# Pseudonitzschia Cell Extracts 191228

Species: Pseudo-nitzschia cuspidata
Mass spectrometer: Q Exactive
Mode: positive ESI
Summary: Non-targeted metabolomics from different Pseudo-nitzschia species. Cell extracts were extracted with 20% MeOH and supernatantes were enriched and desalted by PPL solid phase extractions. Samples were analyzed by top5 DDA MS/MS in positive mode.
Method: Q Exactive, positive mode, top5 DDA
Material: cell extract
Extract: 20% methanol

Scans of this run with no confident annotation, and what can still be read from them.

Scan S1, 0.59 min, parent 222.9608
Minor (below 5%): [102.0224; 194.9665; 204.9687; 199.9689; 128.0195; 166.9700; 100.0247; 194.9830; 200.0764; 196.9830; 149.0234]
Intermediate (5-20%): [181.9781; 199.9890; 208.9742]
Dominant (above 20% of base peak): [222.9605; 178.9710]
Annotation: Likely inorganic or metal-containing ion. A better scan would help confirm this.

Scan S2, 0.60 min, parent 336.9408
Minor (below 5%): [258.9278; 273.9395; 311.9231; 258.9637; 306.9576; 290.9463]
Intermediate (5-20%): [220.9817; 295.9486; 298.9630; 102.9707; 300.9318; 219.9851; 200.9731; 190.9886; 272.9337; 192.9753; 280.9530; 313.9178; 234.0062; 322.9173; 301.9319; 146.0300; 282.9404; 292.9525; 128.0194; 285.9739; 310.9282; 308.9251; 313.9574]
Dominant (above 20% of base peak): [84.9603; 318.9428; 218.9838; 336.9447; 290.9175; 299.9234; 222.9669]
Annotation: Likely inorganic or metal-containing ion.

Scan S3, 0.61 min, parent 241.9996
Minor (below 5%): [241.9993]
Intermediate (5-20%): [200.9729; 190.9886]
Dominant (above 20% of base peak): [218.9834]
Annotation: Likely inorganic or metal-containing ion.

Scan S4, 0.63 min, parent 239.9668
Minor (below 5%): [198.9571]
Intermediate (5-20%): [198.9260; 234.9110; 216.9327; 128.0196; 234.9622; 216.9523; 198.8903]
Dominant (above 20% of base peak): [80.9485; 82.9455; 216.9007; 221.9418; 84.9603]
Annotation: Likely inorganic or metal-containing ion.

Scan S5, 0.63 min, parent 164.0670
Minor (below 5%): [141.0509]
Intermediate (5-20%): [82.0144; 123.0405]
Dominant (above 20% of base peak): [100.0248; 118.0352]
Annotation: Reads as magnesium adduct ion (MgC6H10N3O+).

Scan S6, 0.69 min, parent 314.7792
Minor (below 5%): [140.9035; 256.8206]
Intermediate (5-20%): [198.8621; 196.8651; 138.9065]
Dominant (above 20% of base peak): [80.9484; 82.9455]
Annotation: Likely inorganic or metal-containing ion.

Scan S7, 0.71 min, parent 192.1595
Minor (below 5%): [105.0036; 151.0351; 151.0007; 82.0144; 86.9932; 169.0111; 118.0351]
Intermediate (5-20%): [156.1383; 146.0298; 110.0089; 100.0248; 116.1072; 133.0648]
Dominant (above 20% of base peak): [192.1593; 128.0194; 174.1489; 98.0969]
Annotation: The ion is C9H22NO3+. A better scan would help confirm this.

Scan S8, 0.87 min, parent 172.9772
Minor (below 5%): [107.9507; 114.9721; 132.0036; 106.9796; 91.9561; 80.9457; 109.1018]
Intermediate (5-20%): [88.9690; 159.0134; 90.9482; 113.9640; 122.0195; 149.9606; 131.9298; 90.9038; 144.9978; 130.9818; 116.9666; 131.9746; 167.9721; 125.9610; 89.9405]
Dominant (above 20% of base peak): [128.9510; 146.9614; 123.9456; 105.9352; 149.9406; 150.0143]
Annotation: Likely inorganic or metal-containing ion.

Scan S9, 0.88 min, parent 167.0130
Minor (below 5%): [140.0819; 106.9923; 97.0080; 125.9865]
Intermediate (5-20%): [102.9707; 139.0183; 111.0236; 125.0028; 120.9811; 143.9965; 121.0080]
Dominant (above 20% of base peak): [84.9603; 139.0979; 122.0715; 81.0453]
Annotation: Likely inorganic or metal-containing ion. A better scan would help confirm this.

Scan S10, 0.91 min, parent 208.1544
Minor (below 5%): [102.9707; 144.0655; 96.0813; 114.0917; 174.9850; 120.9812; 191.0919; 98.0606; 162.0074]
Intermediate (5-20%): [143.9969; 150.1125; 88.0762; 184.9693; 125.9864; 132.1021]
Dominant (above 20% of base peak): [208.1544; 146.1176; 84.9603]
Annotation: Ion formula probably C9H22NO4+.
Peaks:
208.1544 precursor
150.1125 C6H16NO3+ (C3H6O lost)
146.1176 C7H16NO2+ (C2H6O2 lost)
132.1021 C6H14NO2+ (C3H8O2 lost)
114.0917 C6H12NO+ (C3H10O3 lost)
96.0813 C6H10N+ (C3H12O4 lost)
88.0762 C4H10NO+ (C5H12O3 lost)

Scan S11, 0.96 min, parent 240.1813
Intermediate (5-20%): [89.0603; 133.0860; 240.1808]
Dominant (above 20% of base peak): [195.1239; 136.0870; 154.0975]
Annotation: Ion formula probably C10H26NO5+. A better scan would help confirm this.
Peaks:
240.1808 precursor
195.1239 C8H19O5+ (C2H7N lost)
89.0603 C4H9O2+ (C6H17NO3 lost)
Ranked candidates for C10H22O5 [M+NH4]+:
3,6,9,12-Tetraoxatetradecan-1-ol, CCOCCOCCOCCOCCO, p=0.38
none of these, p=0.62

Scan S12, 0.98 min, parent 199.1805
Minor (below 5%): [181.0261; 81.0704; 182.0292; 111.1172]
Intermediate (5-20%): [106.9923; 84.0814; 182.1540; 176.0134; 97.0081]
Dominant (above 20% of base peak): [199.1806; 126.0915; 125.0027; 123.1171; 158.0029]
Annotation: Tentatively N-(2,2,6,6-tetramethylpiperidin-4-yl)acetamide, CC(=O)NC1CC(C)(C)NC(C)(C)C1 (C11H22N2O, [M+H]+).
Peaks:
199.1806 precursor
182.1540 C11H20NO+ (NH3 lost)
126.0915 C7H12NO+ (C4H11N lost)
123.1171 C9H15+ (C2H8N2O lost)
111.1172 C8H15+ (C3H8N2O lost)
84.0814 C5H10N+ (C6H13NO lost)
81.0704 C6H9+ (C5H14N2O lost)
Ranked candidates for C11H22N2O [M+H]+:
N-(2,2,6,6-tetramethylpiperidin-4-yl)acetamide, CC(=O)NC1CC(C)(C)NC(C)(C)C1, p=0.52
none of these, p=0.48

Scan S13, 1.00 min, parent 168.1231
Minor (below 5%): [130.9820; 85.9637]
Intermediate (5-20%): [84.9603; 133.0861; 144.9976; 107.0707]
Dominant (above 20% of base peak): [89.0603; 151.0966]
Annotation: [M+NH4]+ of C6H14O4, probably Triethylene glycol, OCCOCCOCCO. Likely class: Organooxygen compounds.
Peaks:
151.0966 C6H15O4+ (NH3 lost)
133.0861 C6H13O3+ (H2O + NH3 lost)
107.0707 C4H11O3+ (C2H7NO lost)
89.0603 C4H9O2+ (C2H9NO2 lost)
Ranked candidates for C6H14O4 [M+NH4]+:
Triethylene glycol, OCCOCCOCCO, p=0.81
none of these, p=0.19

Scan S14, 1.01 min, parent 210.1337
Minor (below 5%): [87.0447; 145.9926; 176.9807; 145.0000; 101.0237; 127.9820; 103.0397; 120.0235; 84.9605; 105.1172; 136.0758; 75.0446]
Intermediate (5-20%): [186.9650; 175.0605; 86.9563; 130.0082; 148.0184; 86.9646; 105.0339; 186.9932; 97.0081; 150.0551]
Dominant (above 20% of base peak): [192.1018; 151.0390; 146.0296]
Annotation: Ion formula probably C8H20NO5+. This spectrum alone may not be enough to confirm it.

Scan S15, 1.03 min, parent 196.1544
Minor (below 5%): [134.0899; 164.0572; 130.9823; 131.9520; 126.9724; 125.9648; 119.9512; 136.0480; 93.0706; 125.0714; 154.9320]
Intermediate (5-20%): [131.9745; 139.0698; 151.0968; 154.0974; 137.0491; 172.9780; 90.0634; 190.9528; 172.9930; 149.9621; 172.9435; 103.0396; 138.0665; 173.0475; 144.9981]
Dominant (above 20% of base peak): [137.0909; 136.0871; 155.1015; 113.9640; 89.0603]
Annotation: Ion formula probably C8H22NO4+. This spectrum alone may not be enough to confirm it. Some main peaks are unassigned, so the spectrum may be mixed.

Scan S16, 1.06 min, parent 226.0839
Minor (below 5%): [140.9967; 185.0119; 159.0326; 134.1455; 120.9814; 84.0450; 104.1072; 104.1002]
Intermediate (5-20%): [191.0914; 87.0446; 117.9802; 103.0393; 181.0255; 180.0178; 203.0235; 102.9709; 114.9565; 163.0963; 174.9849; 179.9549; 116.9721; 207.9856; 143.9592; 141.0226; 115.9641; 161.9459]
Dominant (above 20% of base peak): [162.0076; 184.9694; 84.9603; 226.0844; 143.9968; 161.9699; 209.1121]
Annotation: Reads as calcium adduct ion (CaC5H18N2O5+).
